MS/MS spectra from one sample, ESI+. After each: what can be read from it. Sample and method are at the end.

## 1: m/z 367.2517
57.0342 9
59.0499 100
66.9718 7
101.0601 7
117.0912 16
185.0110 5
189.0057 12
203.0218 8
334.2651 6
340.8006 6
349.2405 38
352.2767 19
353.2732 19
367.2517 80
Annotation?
By mass alone: 117.0912 C6H13O2+, 101.0601 C5H9O2+, 57.0342 C3H5O+. RT = 39.9 min

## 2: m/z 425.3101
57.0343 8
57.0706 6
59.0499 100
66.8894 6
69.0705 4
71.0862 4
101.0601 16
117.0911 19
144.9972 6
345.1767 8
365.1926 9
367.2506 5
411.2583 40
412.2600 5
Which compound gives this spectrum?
[M+H]+ of C21H44O8; probably PPG (7), CC(O)COC(C)COC(C)COC(C)COC(C)COC(C)COC(C)CO or a near isomer. Class: Organooxygen compounds. RT = 40.0 min.
Structure candidates for C21H44O8 [M+H]+, most likely first: PPG (7), CC(O)COC(C)COC(C)COC(C)COC(C)COC(C)COC(C)CO 33%; CC(O)COCC(C)OCC(C)OCC(C)OCC(C)OCC(C)OCC(C)O 6%; not listed 61%
Annotated peaks: 57.0343 = C3H5O+; 57.0706 = C4H9+; 59.0499 = C3H7O+; 69.0705 = C5H9+; 71.0862 = C5H11+; 101.0601 = C5H9O2+; 117.0911 = C6H13O2+

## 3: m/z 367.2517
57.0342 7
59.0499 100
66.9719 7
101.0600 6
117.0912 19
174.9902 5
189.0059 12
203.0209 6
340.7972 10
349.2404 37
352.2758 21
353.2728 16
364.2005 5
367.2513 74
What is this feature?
By mass alone: 117.0912 C6H13O2+, 101.0600 C5H9O2+, 59.0499 C3H7O+, 57.0342 C3H5O+. RT = 40.0 min

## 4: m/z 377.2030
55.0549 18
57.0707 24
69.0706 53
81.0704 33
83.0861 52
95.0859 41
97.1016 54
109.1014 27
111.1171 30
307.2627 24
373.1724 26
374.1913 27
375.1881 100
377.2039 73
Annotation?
Tentative formulas, best first: C15H29N4O7+ (74% of fragment height); C26H30Cl+ (74% of fragment height). If right, neutral C15H28N4O7, [M+H]+. Assuming C15H29N4O7+: assigned ions: 111.1171 C8H15+, 109.1014 C8H13+, 97.1016 C7H13+, 95.0859 C7H11+, 83.0861 C6H11+, 81.0704 C6H9+, 69.0706 C5H9+, 57.0707 C4H9+, 55.0549 C4H7+. RT = 39.9 min

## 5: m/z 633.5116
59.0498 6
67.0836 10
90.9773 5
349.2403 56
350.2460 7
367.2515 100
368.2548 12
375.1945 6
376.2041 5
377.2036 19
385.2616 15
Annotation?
By mass alone: 59.0498 C3H7O+. Tentative formulas, best first: C38H70N2O3P+ (57% of fragment height). RT = 40.0 min

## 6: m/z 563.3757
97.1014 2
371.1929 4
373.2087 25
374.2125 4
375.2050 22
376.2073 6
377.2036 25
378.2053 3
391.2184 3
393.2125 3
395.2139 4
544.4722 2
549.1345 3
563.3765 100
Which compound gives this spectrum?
The ion is C27H56NaO10+. This ion alone may not settle the call. RT = 40.0 min

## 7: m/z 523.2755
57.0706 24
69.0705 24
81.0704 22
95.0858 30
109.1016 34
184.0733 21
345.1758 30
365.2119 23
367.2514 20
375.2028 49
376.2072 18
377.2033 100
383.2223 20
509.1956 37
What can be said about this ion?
Best ion formula, uncertain: C25H39N4O8+. The call may need more than this one scan. RT = 40.1 min.
Annotated peaks: 57.0706 = C4H9+; 69.0705 = C5H9+; 81.0704 = C6H9+; 95.0858 = C7H11+; 109.1016 = C8H13+; 184.0733 = C9H12O4+•; 377.2033 = C15H29N4O7+

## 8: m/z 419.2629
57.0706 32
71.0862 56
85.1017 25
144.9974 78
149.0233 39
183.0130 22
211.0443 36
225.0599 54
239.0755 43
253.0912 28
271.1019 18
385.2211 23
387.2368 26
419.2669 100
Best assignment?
By mass alone: 149.0233 C8H5O3+, 85.1017 C6H13+, 71.0862 C5H11+. Possible markers: 149.0233 (phthalate). RT = 40.1 min

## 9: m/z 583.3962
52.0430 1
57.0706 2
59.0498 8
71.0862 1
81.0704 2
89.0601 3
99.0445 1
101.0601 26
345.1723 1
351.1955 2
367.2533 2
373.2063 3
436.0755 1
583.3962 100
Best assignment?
By mass alone: 101.0601 C5H9O2+, 99.0445 C5H7O2+, 89.0601 C4H9O2+, 81.0704 C6H9+, 71.0862 C5H11+, 59.0498 C3H7O+, 57.0706 C4H9+. RT = 40.0 min

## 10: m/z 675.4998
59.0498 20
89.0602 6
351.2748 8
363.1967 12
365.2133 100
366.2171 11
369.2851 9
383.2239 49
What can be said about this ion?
By mass alone: 89.0602 C4H9O2+, 59.0498 C3H7O+. RT = 39.9 min

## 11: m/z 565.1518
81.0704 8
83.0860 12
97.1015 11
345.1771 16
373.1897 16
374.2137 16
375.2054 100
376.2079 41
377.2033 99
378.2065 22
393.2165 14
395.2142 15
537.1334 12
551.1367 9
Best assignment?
By mass alone: 97.1015 C7H13+, 83.0860 C6H11+, 81.0704 C6H9+. RT = 39.9 min

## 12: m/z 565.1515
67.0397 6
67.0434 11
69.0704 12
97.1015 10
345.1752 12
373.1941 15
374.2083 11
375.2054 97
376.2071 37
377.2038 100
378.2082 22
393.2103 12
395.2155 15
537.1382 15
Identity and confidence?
By mass alone: 97.1015 C7H13+, 69.0704 C5H9+. RT = 40.1 min

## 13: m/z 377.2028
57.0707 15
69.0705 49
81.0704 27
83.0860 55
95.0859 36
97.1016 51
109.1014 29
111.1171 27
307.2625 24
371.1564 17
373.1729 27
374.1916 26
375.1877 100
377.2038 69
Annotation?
Tentative formulas, best first: C15H29N4O7+ (71% of fragment height); C26H30Cl+ (67% of fragment height). If right, neutral C15H28N4O7, [M+H]+. Assuming C15H29N4O7+: assigned ions: 111.1171 C8H15+, 109.1014 C8H13+, 97.1016 C7H13+, 95.0859 C7H11+, 83.0860 C6H11+, 81.0704 C6H9+, 69.0705 C5H9+, 57.0707 C4H9+. RT = 40.0 min

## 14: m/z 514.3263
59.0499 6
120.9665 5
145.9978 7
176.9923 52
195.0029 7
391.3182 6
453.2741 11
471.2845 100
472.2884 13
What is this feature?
Probably LPE O-20:2, C25H50NO6P, as [M+Na]+. RT = 40.1 min.
Annotated peaks: 59.0499 = C3H7O+; 145.9978 = C2H6NNaO3P+; 176.9923 = C3H7NaO5P+; 195.0029 = C3H9NaO6P+; 391.3182 = C23H44NaO3+; 453.2741 = C23H43NaO5P+; 471.2845 = C23H45NaO6P+

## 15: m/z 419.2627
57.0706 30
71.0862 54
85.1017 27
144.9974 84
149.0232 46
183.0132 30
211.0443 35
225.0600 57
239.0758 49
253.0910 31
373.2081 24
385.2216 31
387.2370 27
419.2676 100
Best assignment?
Precursor loses CH4O to 387.2370. By mass alone: 85.1017 C6H13+, 71.0862 C5H11+. RT = 40.0 min

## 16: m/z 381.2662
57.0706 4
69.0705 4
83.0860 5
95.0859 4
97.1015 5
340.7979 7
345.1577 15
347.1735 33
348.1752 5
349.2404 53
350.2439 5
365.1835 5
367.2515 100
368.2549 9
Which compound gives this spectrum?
Precursor loses CH4O to 349.2404. By mass alone: 97.1015 C7H13+. RT = 40.0 min

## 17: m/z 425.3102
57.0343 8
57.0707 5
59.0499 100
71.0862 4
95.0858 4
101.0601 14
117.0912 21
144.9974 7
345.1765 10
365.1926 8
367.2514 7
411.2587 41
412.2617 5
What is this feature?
[M+H]+ of C21H44O8; probably PPG (7), CC(O)COC(C)COC(C)COC(C)COC(C)COC(C)COC(C)CO or a near isomer. Class: Organooxygen compounds. RT = 39.9 min.
Structure candidates for C21H44O8 [M+H]+, most likely first: PPG (7), CC(O)COC(C)COC(C)COC(C)COC(C)COC(C)COC(C)CO 33%; CC(O)COCC(C)OCC(C)OCC(C)OCC(C)OCC(C)OCC(C)O 6%; not listed 61%
Annotated peaks: 57.0343 = C3H5O+; 57.0707 = C4H9+; 59.0499 = C3H7O+; 71.0862 = C5H11+; 95.0858 = C7H11+; 101.0601 = C5H9O2+; 117.0912 = C6H13O2+; 144.9974 = CH5O8+

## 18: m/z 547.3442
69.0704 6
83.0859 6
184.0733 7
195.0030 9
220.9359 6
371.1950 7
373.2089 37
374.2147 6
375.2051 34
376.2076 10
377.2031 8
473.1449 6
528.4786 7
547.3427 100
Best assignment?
By mass alone: 83.0859 C6H11+, 69.0704 C5H9+. RT = 40.1 min

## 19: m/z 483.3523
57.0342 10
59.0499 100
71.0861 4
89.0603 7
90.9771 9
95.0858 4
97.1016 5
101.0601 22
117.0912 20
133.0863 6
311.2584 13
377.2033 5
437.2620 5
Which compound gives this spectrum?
[M+H]+ of C24H50O9; probably PPG (8), CC(O)COC(C)COC(C)COC(C)COC(C)COC(C)COC(C)COC(C)CO or a near isomer. RT = 39.9 min.
Structure candidates for C24H50O9 [M+H]+, most likely first: PPG (8), CC(O)COC(C)COC(C)COC(C)COC(C)COC(C)COC(C)COC(C)CO 23%; CC(O)COC(C)COC(C)COC(C)COCC(C)OCC(C)OCC(C)OCC(C)O 13%; not listed 64%
Annotated peaks: 57.0342 = C3H5O+; 59.0499 = C3H7O+; 71.0861 = C5H11+; 89.0603 = C4H9O2+; 95.0858 = C7H11+; 97.1016 = C7H13+; 101.0601 = C5H9O2+; 117.0912 = C6H13O2+; 133.0863 = C6H13O3+

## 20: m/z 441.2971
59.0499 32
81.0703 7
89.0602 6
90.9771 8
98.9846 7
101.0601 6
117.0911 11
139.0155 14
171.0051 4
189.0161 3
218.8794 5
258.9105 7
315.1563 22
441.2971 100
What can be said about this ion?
Tentatively Diisononyl phthalate, CC(C)CCCCCCOC(=O)c1ccccc1C(=O)OCCCCCCC(C)C or a related isomer (C26H42O4, [M+Na]+). RT = 40.0 min.
Structure candidates for C26H42O4 [M+Na]+, most likely first: Diisononyl phthalate, CC(C)CCCCCCOC(=O)c1ccccc1C(=O)OCCCCCCC(C)C 56%; Dinonyl phthalate, CCCCCCCCCOC(=O)c1ccccc1C(=O)OCCCCCCCCC 8%; Bis(3,5,5-trimethylhexyl) phthalate, CC(CCOC(=O)c1ccccc1C(=O)OCCC(C)CC(C)(C)C)CC(C)(C)C 7%; not listed 29%
Annotated peaks: 59.0499 = C3H7O+; 81.0703 = C6H9+; 101.0601 = C5H9O2+; 117.0911 = C6H13O2+; 189.0161 = C8H6NaO4+; 441.2971 = C26H42NaO4+ (precursor)

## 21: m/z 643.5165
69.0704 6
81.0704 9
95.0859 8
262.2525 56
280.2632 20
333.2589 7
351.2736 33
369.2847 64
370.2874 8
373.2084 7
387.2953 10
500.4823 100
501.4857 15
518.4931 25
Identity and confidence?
Tentatively CCCCCCCCCC=CCCC=CC(O)C(COP(=O)(O)CCN)NC(=O)CCCCCCCCCCCCCCC or a related isomer (C36H71N2O5P, [M+H]+). RT = 40.0 min

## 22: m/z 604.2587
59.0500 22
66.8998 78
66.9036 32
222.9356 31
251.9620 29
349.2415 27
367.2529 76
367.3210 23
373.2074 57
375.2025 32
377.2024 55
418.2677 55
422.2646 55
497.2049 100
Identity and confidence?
No annotation. RT = 40.0 min

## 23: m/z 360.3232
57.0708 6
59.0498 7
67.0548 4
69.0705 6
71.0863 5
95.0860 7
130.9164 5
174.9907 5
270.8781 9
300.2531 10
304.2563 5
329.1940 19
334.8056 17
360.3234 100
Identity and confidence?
The ion is C22H43NNaO+. This ion alone may not settle the call. RT = 39.9 min

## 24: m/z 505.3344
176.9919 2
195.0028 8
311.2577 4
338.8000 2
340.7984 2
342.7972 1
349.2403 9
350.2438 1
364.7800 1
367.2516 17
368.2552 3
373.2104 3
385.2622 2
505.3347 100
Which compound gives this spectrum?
The ion is C24H50NaO9+. This ion alone may not settle the call. RT = 40.1 min

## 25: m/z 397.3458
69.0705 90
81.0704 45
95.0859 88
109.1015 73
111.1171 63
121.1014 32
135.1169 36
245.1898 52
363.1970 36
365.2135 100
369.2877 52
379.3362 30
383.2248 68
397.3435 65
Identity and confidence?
Precursor loses H2O to 379.3362. By mass alone: 135.1169 C10H15+, 121.1014 C9H13+, 111.1171 C8H15+, 109.1015 C8H13+, 95.0859 C7H11+, 81.0704 C6H9+, 69.0705 C5H9+. RT = 40.0 min

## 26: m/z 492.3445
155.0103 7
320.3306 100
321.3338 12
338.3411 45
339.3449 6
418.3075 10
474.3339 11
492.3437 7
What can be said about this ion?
The ion is C25H51NO6P+. RT = 39.9 min

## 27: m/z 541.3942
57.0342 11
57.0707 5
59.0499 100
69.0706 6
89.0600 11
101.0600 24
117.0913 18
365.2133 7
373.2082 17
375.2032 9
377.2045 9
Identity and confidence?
[M+H]+ of C27H56O10; probably PPG (9), CC(O)COC(C)COC(C)COC(C)COC(C)COC(C)COC(C)COC(C)COC(C)CO or a near isomer. RT = 40.0 min.
Structure candidates for C27H56O10 [M+H]+, most likely first: PPG (9), CC(O)COC(C)COC(C)COC(C)COC(C)COC(C)COC(C)COC(C)COC(C)CO 29%; not listed 71%
Annotated peaks: 57.0342 = C3H5O+; 57.0707 = C4H9+; 59.0499 = C3H7O+; 69.0706 = C5H9+; 89.0600 = C4H9O2+; 101.0600 = C5H9O2+; 117.0913 = C6H13O2+; 373.2082 = C15H33O10+

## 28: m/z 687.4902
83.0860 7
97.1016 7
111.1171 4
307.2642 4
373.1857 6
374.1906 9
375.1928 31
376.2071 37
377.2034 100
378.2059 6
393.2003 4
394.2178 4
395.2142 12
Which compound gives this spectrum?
By mass alone: 97.1016 C7H13+, 83.0860 C6H11+. Tentative formulas, best first: C35H67N4O9+ (92% of fragment height). RT = 40.0 min

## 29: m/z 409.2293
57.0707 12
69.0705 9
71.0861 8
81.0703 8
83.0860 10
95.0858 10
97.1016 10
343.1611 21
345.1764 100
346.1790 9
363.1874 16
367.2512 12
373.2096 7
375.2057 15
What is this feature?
By mass alone: 97.1016 C7H13+, 95.0858 C7H11+, 83.0860 C6H11+, 81.0703 C6H9+, 71.0861 C5H11+, 69.0705 C5H9+. RT = 40.0 min

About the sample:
Organism or sample type: Bathymodiolus puteoserpentis
Mass spectrometer: Q Exactive
Preparation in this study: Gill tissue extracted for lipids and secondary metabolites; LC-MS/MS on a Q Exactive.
Run details: material: gill tissue
Study: Bathymodiolus comp
